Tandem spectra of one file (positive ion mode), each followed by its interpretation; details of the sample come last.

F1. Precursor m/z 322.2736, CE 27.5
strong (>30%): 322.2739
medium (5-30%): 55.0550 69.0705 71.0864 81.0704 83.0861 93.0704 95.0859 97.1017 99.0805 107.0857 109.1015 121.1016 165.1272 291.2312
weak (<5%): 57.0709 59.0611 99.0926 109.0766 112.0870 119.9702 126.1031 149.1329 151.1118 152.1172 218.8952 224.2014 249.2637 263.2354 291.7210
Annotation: Losses from the precursor: CH5N to 291.2312. C20H36NO2+; most likely C20H35NO2 as [M+H]+. No structure assigned. Confidence 0.70.

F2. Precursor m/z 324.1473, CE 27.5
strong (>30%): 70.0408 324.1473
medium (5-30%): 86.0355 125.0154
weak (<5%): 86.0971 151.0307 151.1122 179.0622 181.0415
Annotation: C16H23ClN3O2+; most likely C16H22ClN3O2 as [M+H]+. No structure assigned. Confidence 0.96.
Possible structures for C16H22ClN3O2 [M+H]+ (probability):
29% CC(C)(C)C(O)(CC(O)c1ccc(Cl)cc1)Cn1cncn1
71% other

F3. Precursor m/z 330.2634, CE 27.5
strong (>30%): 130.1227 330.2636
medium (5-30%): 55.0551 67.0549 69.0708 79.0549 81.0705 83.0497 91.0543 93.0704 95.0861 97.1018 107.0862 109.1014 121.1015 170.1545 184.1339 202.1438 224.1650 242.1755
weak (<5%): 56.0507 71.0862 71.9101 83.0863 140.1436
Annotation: Tentative composition C18H36NO4+. Confidence 0.82.

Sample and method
Organism listed for the study: Oryza sativa
Mass spectrometer: Q Exactive
Title: Reference metabolome of Oryza sativa, several tissues, redundant spectra removed
